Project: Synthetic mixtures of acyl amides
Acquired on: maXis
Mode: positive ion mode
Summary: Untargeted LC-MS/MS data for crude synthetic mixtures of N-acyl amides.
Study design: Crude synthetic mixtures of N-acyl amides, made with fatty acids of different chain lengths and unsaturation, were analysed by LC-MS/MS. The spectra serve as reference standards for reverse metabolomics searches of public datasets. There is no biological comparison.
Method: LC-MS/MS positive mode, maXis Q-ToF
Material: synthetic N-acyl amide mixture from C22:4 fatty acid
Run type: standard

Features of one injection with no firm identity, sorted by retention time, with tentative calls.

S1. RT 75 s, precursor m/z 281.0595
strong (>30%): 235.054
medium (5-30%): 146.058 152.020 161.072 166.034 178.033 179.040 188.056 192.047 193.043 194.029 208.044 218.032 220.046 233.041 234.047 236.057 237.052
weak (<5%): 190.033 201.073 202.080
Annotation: Precursor loses CH2O2 to 235.054. Tentative formulas, best first: C12H13N2O4S+, score 0.59. If right, neutral C12H12N2O4S, [M+H]+. Under C12H13N2O4S+: fragments: 235.054 C11H11N2O2S+, 208.044 C10H10NO2S+, 193.043 C9H9N2OS+, 190.033 C10H8NOS+, 178.033 C9H8NOS+, 161.072 C9H9N2O+.

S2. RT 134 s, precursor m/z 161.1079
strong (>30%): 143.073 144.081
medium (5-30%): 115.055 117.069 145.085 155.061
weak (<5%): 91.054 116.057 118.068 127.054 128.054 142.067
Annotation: Likely Tryptamine, NCCc1c[nH]c2ccccc12 (C10H12N2, [M+H]+). Likely class: Indoles and derivatives. (p = 0.83).
Ranked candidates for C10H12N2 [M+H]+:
Tryptamine, NCCc1c[nH]c2ccccc12, p=0.83
other, p=0.17
Peaks:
144.081 C10H10N+ loss of NH3
143.073 C10H9N+•
117.069 C9H9+ loss of CH4N2
115.055 C9H7+ loss of CH6N2
91.054 C7H7+ loss of C3H6N2

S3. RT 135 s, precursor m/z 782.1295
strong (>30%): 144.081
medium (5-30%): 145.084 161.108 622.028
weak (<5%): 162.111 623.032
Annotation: Fragments with one fitting formula: 161.108 C10H13N2+, 144.081 C10H10N+.

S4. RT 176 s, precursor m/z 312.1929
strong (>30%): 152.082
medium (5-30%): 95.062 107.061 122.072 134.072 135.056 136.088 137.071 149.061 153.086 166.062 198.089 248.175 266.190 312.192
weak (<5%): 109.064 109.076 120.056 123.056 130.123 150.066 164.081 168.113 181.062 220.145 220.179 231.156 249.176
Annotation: Likely formula C15H25N3O4 ([M+H]+, ion C15H26N3O4+). A better scan would help confirm this. (p = 0.87).
Peaks:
312.192 C15H26N3O4+ (precursor)
198.089 C10H14O4+•
166.062 C7H8N3O2+
152.082 C7H10N3O+
137.071 C7H9N2O+
136.088 C7H10N3+
135.056 C7H7N2O+
134.072 C7H8N3+
130.123 C7H16NO+
122.072 C6H8N3+
107.061 C6H7N2+

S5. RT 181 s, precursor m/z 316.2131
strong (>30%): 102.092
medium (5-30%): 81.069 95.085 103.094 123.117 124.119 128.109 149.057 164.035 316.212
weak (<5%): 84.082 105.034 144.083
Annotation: Likely formula C16H29NO5 ([M+H]+, ion C16H30NO5+). A better scan would help confirm this. (p = 0.81).
Ranked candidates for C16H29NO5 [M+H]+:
COC(=O)CCC(=O)OCCN1C(C)(C)CC(O)CC1(C)C, p=0.17
COC(=O)CCC(=O)OC1CC(C)(C)N(CCO)C(C)(C)C1 (in silico), p=0.04
other, p=0.79
Peaks:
316.212 C16H30NO5+ (precursor)
123.117 C9H15+
105.034 C7H5O+
102.092 C5H12NO+
95.085 C7H11+
84.082 C5H10N+

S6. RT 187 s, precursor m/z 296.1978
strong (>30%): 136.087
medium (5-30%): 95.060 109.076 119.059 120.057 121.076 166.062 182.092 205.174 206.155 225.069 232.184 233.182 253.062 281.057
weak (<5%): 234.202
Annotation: Ion formula probably C15H26N3O3+. This ion alone may not settle the call. (p = 0.56).
Peaks:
206.155 C13H20NO+ loss of C2H6N2O2
182.092 C8H12N3O2+
166.062 C7H8N3O2+
136.087 C7H10N3+
121.076 C7H9N2+
120.057 C8H8O+•
109.076 C6H9N2+
95.060 C5H7N2+

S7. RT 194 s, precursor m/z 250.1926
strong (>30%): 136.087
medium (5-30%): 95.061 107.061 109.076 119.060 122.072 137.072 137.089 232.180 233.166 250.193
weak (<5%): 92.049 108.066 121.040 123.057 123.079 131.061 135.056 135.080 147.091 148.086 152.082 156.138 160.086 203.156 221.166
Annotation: Likely formula C14H23N3O ([M+H]+, ion C14H24N3O+). (p = 0.82).
Peaks:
250.193 C14H24N3O+ (precursor)
233.166 C14H21N2O+ loss of NH3
137.072 C7H9N2O+
136.087 C7H10N3+
122.072 C6H8N3+
119.060 C7H7N2+
109.076 C6H9N2+
107.061 C6H7N2+
95.061 C5H7N2+

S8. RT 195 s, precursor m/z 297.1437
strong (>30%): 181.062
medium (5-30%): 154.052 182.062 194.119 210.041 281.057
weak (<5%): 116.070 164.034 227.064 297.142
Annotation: Likely formula C14H20N2O5 ([M+H]+, ion C14H21N2O5+). Likely class: Carboxylic acids and derivatives. (p = 0.70).
Peaks:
297.142 C14H21N2O5+ (precursor)
194.119 C11H16NO2+
181.062 C8H9N2O3+
164.034 C8H6NO3+

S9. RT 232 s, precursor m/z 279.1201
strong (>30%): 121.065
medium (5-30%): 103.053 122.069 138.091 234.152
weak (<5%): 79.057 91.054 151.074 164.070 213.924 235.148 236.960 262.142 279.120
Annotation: Fragments with one fitting formula: 121.065 C8H9O+. Tentative formulas, best first: C11H23N2O2S2+, score 0.12.

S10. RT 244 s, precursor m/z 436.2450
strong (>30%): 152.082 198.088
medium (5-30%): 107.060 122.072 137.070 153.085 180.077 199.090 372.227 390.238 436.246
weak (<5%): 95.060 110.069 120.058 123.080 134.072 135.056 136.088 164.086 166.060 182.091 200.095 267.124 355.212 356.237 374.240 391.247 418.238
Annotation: Ion formula probably C22H34N3O6+. (p = 0.77).
Peaks:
436.246 C22H34N3O6+ (precursor)
390.238 C21H32N3O4+ loss of CH2O2
198.088 C8H12N3O3+
180.077 C8H10N3O2+
152.082 C7H10N3O+
136.088 C7H10N3+
135.056 C7H7N2O+
122.072 C6H8N3+
107.060 C6H7N2+

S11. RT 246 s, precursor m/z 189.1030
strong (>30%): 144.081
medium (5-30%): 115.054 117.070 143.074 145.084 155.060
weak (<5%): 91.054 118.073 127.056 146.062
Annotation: Tentatively N-[2-(1H-indol-3-yl)ethyl]formamide, O=CNCCc1c[nH]c2ccccc12 (C11H12N2O, [M+H]+). Likely class: Indoles and derivatives. (p = 0.55).
Ranked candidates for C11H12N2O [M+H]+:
N-[2-(1H-indol-3-yl)ethyl]formamide, O=CNCCc1c[nH]c2ccccc12, p=0.55
N-[1-(1H-indol-3-yl)ethyl]formamide, CC(NC=O)c1c[nH]c2ccccc12, p=0.06
other, p=0.39
Peaks:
155.060 C10H7N2+ loss of CH6O
144.081 C10H10N+ loss of CH3NO
143.074 C10H9N+•
117.070 C9H9+ loss of C2H4N2O
115.054 C9H7+ loss of C2H6N2O

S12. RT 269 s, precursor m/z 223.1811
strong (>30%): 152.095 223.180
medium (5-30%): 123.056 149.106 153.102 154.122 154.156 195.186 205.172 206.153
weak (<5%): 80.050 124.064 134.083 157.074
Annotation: Ion formula probably C13H23N2O+. (p = 0.86).
Peaks:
223.180 C13H23N2O+ (precursor)
195.186 C12H23N2+ loss of CO
154.122 C9H16NO+ loss of C4H7N
153.102 C8H13N2O+ loss of C5H10
152.095 C8H12N2O+•
123.056 C6H7N2O+
80.050 C5H6N+

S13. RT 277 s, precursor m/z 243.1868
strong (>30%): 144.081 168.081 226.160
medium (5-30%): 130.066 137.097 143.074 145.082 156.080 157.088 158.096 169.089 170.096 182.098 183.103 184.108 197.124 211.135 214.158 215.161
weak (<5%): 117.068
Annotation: Precursor loses NH3 to 226.160. Tentative formulas, best first: C16H23N2+, score 0.87. If right, neutral C16H22N2, [M+H]+. Under C16H23N2+: peaks explained: 226.160 C16H20N+, 170.096 C12H12N+, 158.096 C11H12N+, 156.080 C11H10N+, 144.081 C10H10N+, 130.066 C9H8N+.

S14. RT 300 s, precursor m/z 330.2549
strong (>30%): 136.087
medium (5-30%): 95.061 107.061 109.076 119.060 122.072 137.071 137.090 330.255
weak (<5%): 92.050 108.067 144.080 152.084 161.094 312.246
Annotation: Ion formula probably C20H32N3O+. This ion alone may not settle the call. (p = 0.53).
Peaks:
330.255 C20H32N3O+ (precursor)
137.071 C7H9N2O+
136.087 C7H10N3+
122.072 C6H8N3+
119.060 C7H7N2+
109.076 C6H9N2+
107.061 C6H7N2+
95.061 C5H7N2+

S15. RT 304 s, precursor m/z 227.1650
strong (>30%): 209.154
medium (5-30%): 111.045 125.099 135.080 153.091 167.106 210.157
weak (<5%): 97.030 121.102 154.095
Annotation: Precursor loses H2O to 209.154. Tentative formulas, best first: C13H23O3+, score 0.91. Under C13H23O3+: fragments: 209.154 C13H21O2+, 153.091 C9H13O2+, 121.102 C9H13+, 111.045 C6H7O2+.

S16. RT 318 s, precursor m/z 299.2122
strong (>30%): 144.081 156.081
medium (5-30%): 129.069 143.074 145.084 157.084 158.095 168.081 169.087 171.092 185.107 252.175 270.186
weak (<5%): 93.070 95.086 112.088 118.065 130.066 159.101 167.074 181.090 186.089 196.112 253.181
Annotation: Likely formula C19H26N2O ([M+H]+, ion C19H27N2O+). (p = 0.86).
Peaks:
270.186 C18H24NO+ loss of CH3N
252.175 C18H22N+ loss of CH5NO
185.107 C12H13N2+
171.092 C11H11N2+
168.081 C12H10N+
156.081 C11H10N+
144.081 C10H10N+
143.074 C10H9N+•

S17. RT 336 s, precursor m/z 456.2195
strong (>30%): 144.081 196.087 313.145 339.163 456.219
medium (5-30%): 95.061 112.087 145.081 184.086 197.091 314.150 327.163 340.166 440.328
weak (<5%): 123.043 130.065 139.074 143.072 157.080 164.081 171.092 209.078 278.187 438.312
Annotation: Fragments with one fitting formula: 144.081 C10H10N+, 112.087 C5H10N3+, 95.061 C5H7N2+.

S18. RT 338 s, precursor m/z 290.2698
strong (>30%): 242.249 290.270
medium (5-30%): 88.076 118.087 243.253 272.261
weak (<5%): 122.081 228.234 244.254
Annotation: Likely formula C16H35NO3 ([M+H]+, ion C16H36NO3+). Likely class: Organonitrogen compounds. (p = 0.81).
Ranked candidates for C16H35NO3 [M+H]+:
N,N-bis(2-hydroxyethyl)dodecan-1-amine oxide, CCCCCCCCCCCC[N+]([O-])(CCO)CCO, p=0.46
other, p=0.54
Peaks:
290.270 C16H36NO3+ (precursor)
242.249 C15H32NO+ loss of CH4O2
122.081 C4H12NO3+
118.087 C5H12NO2+
88.076 C4H10NO+

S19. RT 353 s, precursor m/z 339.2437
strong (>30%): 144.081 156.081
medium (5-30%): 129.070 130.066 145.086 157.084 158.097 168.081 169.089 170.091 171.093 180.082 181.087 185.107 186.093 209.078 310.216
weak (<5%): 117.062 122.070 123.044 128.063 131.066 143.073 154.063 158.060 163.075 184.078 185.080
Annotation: Likely formula C22H30N2O ([M+H]+, ion C22H31N2O+). (p = 0.77).
Peaks:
310.216 C21H28NO+ loss of CH3N
185.107 C12H13N2+
171.093 C11H11N2+
168.081 C12H10N+
158.097 C11H12N+
158.060 C10H8NO+
156.081 C11H10N+
144.081 C10H10N+
129.070 C10H9+
